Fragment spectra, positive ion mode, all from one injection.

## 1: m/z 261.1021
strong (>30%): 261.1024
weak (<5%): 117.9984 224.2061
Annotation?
Tentative composition C17H13N2O+. This scan alone may not settle the call. RT 153 s.

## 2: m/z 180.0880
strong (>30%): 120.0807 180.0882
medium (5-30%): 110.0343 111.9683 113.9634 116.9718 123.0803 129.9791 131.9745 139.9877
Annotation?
Fragments with one fitting formula: 123.0803 C8H11O+, 120.0807 C8H10N+, 110.0343 C4H4N3O+. Commonly read as 120.0807 (phenylalanine immonium), though other structures fit. Formula: undetermined. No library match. RT 158 s.

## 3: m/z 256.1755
strong (>30%): 89.0598 [C4H9O2+] 133.0857 [C6H13O3+] 239.1490 [C10H23O6+ (loss of NH3)]
weak (<5%): 151.0958 162.2132 177.1126 [C8H17O4+ (loss of C2H9NO2)]
What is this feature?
Likely pentaethylene glycol, OCCOCCOCCOCCOCCO or a close isomer (C10H22O6, [M+NH4]+). Class: Organooxygen compounds. (p = 0.75). RT 162 s.
Candidates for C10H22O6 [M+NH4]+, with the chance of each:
pentaethylene glycol, OCCOCCOCCOCCOCCO: 0.46
not listed: 0.54

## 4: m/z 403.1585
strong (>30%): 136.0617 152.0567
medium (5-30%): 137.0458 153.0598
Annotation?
Fragments with one fitting formula: 137.0458 C5H5N4O+, 136.0617 C5H6N5+. Commonly read as 136.0617 (protonated adenine), though other structures fit. Formula: undetermined. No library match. RT 163 s.

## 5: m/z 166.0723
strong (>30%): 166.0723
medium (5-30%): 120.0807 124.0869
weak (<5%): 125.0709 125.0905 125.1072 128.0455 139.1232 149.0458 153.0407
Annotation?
Tentative composition C6H8N5O+. RT 163 s.

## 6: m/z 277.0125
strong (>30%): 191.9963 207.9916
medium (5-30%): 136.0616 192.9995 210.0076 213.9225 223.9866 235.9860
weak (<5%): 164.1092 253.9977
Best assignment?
Ranked ion formulas (unconfirmed): C8H9N2O7S+ (48% of fragment height). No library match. RT 164 s.

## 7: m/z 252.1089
strong (>30%): 136.0617 [C5H6N5+] 252.1088 [precursor]
medium (5-30%): 117.0546 [C5H9O3+] 137.0456 [C5H5N4O+] 137.0651
weak (<5%): 99.0440
Which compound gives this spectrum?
[M+H]+ of C10H13N5O3; best candidate, uncertain: Deoxyadenosine, Nc1ncnc2c1ncn2C1CC(O)C(CO)O1. (p = 0.54). RT 164 s.
Candidates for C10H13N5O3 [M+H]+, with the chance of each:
Deoxyadenosine, Nc1ncnc2c1ncn2C1CC(O)C(CO)O1: 0.54
5'-deoxyadenosine, CC1OC(n2cnc3c(N)ncnc32)C(O)C1O: 0.04
cordycepin, Nc1ncnc2c1ncn2C1OC(CO)CC1O: 0.04
not listed: 0.38

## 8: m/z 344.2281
strong (>30%): 89.0597 [C4H9O2+] 133.0859 [C6H13O3+] 136.0618 210.0623
medium (5-30%): 164.0567 177.1123 [C8H17O4+] 192.0509 327.2007 [C14H31O8+ (loss of NH3)] 328.2039
weak (<5%): 99.9290
What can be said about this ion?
Ion formula C14H34NO8+; adduct and structure open. Class: Organooxygen compounds. (p = 0.96). RT 165 s.

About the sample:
Species: Homo sapiens
Acquired on: Q Exactive
Study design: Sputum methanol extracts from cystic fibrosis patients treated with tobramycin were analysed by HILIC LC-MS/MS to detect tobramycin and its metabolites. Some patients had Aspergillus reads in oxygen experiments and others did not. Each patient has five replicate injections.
Sample: extract: methanol, then water/methanol 4:1; material: sputum; treatment: tobramycin; method: HILIC positive DDA Q Exactive; clinical group: cystic fibrosis
Study: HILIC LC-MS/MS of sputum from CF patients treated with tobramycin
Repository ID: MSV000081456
